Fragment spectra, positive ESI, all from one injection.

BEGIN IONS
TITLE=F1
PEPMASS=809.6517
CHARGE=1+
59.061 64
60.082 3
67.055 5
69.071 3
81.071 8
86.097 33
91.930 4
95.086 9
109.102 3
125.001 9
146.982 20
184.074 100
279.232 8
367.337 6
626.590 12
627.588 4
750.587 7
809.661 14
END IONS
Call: Best ion formula, uncertain: C45H91N2NaO6P+. Estimated probability 0.58. It comes off at 14.5 min.
Assigned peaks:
809.661: C45H91N2NaO6P+ precursor
750.587: C42H82NNaO6P+ (C3H9N lost)
95.086: C7H11+
86.097: C5H12N+
81.071: C6H9+
67.055: C5H7+
59.061: C2H7N2+

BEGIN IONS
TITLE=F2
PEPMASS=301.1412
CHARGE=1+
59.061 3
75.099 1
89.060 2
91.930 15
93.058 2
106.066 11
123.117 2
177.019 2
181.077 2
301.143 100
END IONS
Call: Fragments with one fitting formula: 106.066 C7H8N+, 89.060 C4H9O2+, 59.061 C2H7N2+. It comes off at 14.5 min.

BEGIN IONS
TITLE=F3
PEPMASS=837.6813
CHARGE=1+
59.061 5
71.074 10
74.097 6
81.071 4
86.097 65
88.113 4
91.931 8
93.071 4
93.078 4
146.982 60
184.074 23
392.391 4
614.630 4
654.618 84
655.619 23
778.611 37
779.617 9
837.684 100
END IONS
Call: Ion C47H95N2NaO6P+, likely [M+Na]+ of C47H95N2O6P; structure open. Estimated probability 0.87. It comes off at 14.5 min.
Assigned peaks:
837.684: C47H95N2NaO6P+ precursor
778.611: C44H86NNaO6P+ (C3H9N lost)
93.071: C7H9+
88.113: C5H14N+
86.097: C5H12N+
81.071: C6H9+
74.097: C4H12N+
59.061: C2H7N2+

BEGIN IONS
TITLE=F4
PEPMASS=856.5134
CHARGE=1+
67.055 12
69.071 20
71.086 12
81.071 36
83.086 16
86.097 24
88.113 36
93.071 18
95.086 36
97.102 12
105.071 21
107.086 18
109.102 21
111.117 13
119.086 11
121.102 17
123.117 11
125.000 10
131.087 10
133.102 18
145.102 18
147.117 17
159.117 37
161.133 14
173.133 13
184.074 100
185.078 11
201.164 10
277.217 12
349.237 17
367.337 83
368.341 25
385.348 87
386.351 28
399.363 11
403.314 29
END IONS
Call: Fragments with one fitting formula: 161.133 C12H17+, 147.117 C11H15+, 131.087 C10H11+, 123.117 C9H15+, 121.102 C9H13+, 119.086 C9H11+, 111.117 C8H15+, 109.102 C8H13+, 107.086 C8H11+, 105.071 C8H9+, 97.102 C7H13+, 95.086 C7H11+, 93.071 C7H9+, 88.113 C5H14N+, 86.097 C5H12N+, 83.086 C6H11+, 81.071 C6H9+, 71.086 C5H11+, 69.071 C5H9+, 67.055 C5H7+. It comes off at 14.5 min.

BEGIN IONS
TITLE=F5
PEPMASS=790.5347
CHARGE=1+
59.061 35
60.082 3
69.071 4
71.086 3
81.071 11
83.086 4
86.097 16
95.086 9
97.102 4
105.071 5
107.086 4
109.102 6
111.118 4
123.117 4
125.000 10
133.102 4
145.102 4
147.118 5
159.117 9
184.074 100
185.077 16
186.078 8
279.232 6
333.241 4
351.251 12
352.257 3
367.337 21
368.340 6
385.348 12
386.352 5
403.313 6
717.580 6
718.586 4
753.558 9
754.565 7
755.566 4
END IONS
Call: Best ion formula, uncertain: C45H77NO8P+. It comes off at 14.6 min.
Assigned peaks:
385.348: C27H45O+
367.337: C27H43+
279.232: C18H31O2+
159.117: C12H15+
147.118: C11H15+
145.102: C11H13+
133.102: C10H13+
125.000: C2H6O4P+
109.102: C8H13+
107.086: C8H11+
105.071: C8H9+
95.086: C7H11+
86.097: C5H12N+
83.086: C6H11+
81.071: C6H9+
69.071: C5H9+

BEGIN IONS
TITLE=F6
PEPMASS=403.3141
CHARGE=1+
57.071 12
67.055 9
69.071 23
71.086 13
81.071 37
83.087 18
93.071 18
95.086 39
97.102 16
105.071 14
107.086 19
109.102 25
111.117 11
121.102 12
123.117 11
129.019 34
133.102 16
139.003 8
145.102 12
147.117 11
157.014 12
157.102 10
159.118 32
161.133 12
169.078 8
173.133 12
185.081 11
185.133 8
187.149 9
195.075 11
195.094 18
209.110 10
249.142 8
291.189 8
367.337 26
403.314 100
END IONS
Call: Mass differences fit HCl to 367.337. Fragments with one fitting formula: 159.118 C12H15+, 123.117 C9H15+, 121.102 C9H13+, 111.117 C8H15+, 109.102 C8H13+, 107.086 C8H11+, 105.071 C8H9+, 97.102 C7H13+, 95.086 C7H11+, 93.071 C7H9+, 83.087 C6H11+, 81.071 C6H9+, 71.086 C5H11+, 69.071 C5H9+, 67.055 C5H7+, 57.071 C4H9+. It comes off at 14.6 min.

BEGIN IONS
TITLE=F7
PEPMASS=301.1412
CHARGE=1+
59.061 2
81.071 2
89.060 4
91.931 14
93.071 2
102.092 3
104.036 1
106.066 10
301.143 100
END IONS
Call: Fragments with one fitting formula: 106.066 C7H8N+, 104.036 C3H6NO3+, 93.071 C7H9+, 89.060 C4H9O2+, 81.071 C6H9+, 59.061 C2H7N2+. It comes off at 14.7 min.

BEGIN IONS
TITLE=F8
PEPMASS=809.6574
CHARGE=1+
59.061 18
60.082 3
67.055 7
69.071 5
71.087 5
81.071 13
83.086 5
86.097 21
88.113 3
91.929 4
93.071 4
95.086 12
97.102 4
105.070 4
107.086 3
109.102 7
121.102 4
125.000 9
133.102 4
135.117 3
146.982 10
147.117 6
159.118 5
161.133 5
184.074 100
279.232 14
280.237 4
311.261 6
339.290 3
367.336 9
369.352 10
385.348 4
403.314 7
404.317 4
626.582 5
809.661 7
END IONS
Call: Best ion formula, uncertain: C45H91N2NaO6P+. Estimated probability 0.58. It comes off at 14.7 min.
Assigned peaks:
809.661: C45H91N2NaO6P+ precursor
161.133: C12H17+
159.118: C12H15+
147.117: C11H15+
109.102: C8H13+
95.086: C7H11+
86.097: C5H12N+
83.086: C6H11+
81.071: C6H9+
71.087: C5H11+
69.071: C5H9+
67.055: C5H7+
59.061: C2H7N2+

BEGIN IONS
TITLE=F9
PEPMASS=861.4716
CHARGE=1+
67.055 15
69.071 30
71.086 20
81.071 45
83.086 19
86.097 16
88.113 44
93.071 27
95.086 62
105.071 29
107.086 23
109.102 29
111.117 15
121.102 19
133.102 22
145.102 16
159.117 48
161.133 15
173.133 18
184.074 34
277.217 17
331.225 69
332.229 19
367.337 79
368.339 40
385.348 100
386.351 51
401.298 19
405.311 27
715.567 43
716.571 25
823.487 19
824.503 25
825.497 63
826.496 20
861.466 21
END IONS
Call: Mass differences fit HCl to 825.497. Fragments with one fitting formula: 145.102 C11H13+, 133.102 C10H13+, 111.117 C8H15+, 109.102 C8H13+, 107.086 C8H11+, 105.071 C8H9+, 95.086 C7H11+, 93.071 C7H9+, 88.113 C5H14N+, 86.097 C5H12N+, 83.086 C6H11+, 81.071 C6H9+, 71.086 C5H11+, 69.071 C5H9+, 67.055 C5H7+. It comes off at 14.7 min.

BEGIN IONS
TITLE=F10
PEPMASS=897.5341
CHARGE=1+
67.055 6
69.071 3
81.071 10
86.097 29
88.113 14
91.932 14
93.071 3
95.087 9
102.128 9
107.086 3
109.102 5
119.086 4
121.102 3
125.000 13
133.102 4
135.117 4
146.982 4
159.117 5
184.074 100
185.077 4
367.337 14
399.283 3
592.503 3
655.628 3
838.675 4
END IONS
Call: Fragments with one fitting formula: 102.128 C6H16N+, 95.087 C7H11+, 88.113 C5H14N+, 86.097 C5H12N+, 81.071 C6H9+, 67.055 C5H7+. It comes off at 14.7 min.

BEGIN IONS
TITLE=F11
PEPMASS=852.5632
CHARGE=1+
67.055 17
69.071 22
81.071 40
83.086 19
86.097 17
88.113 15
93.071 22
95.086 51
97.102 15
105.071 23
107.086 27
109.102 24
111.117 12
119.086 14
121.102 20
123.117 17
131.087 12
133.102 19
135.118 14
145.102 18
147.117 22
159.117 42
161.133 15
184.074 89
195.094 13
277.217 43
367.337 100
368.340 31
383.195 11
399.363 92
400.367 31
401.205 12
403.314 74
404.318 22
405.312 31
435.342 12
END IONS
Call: Fragments with one fitting formula: 147.117 C11H15+, 145.102 C11H13+, 135.118 C10H15+, 133.102 C10H13+, 131.087 C10H11+, 123.117 C9H15+, 121.102 C9H13+, 119.086 C9H11+, 111.117 C8H15+, 109.102 C8H13+, 107.086 C8H11+, 105.071 C8H9+, 97.102 C7H13+, 95.086 C7H11+, 93.071 C7H9+, 88.113 C5H14N+, 86.097 C5H12N+, 83.086 C6H11+, 81.071 C6H9+, 69.071 C5H9+, 67.055 C5H7+. It comes off at 14.7 min.

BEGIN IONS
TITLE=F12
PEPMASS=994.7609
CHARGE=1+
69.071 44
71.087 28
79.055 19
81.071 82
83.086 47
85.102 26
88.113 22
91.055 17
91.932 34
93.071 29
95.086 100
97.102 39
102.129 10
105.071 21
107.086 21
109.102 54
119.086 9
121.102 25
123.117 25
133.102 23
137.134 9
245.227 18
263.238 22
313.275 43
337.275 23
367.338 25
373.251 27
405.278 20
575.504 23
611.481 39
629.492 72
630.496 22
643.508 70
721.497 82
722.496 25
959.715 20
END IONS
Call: Fragments with one fitting formula: 137.134 C10H17+, 123.117 C9H15+, 121.102 C9H13+, 109.102 C8H13+, 107.086 C8H11+, 105.071 C8H9+, 102.129 C6H16N+, 97.102 C7H13+, 95.086 C7H11+, 93.071 C7H9+, 91.055 C7H7+, 88.113 C5H14N+, 85.102 C6H13+, 83.086 C6H11+, 81.071 C6H9+, 79.055 C6H7+, 71.087 C5H11+, 69.071 C5H9+. It comes off at 14.7 min.

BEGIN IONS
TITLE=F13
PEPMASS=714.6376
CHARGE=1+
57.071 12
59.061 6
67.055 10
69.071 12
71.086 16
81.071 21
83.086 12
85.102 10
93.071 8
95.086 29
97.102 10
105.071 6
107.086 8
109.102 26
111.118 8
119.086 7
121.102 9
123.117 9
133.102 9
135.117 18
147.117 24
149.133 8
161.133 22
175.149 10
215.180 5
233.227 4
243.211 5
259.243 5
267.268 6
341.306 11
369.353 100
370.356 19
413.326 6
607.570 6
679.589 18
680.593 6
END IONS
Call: Best ion formula, uncertain: C46H84NO4+. Estimated probability 0.76. It comes off at 14.8 min.
Assigned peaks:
607.570: C39H75O4+
369.353: C27H45+
341.306: C21H41O3+
267.268: C18H35O+
259.243: C19H31+
243.211: C18H27+
233.227: C17H29+
215.180: C16H23+
175.149: C13H19+
161.133: C12H17+
149.133: C11H17+
147.117: C11H15+
135.117: C10H15+
133.102: C10H13+
123.117: C9H15+
121.102: C9H13+
119.086: C9H11+
111.118: C8H15+
109.102: C8H13+
107.086: C8H11+
105.071: C8H9+
97.102: C7H13+
95.086: C7H11+
93.071: C7H9+
85.102: C6H13+
83.086: C6H11+
81.071: C6H9+
71.086: C5H11+
69.071: C5H9+
67.055: C5H7+
57.071: C4H9+

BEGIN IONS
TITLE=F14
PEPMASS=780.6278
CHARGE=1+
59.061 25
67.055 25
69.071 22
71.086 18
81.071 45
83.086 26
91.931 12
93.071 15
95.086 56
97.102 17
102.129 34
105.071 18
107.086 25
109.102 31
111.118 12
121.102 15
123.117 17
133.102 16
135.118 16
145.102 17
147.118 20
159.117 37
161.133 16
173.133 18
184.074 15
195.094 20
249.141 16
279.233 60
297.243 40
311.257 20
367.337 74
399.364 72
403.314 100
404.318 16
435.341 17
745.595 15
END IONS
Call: Mass differences fit H2O + NH3 to 745.595. Fragments with one fitting formula: 161.133 C12H17+, 147.118 C11H15+, 135.118 C10H15+, 133.102 C10H13+, 123.117 C9H15+, 121.102 C9H13+, 111.118 C8H15+, 109.102 C8H13+, 107.086 C8H11+, 105.071 C8H9+, 102.129 C6H16N+, 97.102 C7H13+, 95.086 C7H11+, 93.071 C7H9+, 83.086 C6H11+, 81.071 C6H9+, 71.086 C5H11+, 69.071 C5H9+, 67.055 C5H7+, 59.061 C2H7N2+. It comes off at 14.8 min.

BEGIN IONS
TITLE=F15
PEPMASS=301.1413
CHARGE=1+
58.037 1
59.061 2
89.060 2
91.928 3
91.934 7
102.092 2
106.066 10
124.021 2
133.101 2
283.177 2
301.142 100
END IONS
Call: Fragments with one fitting formula: 106.066 C7H8N+, 89.060 C4H9O2+, 59.061 C2H7N2+. It comes off at 14.8 min.

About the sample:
Species: Homo sapiens
Acquired on: Q-Exactive
Preparation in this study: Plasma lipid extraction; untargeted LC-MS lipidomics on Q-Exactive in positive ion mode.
Clinical group: normal control
Material: plasma
Method: positive mode LC-MS, Q-Exactive
Study: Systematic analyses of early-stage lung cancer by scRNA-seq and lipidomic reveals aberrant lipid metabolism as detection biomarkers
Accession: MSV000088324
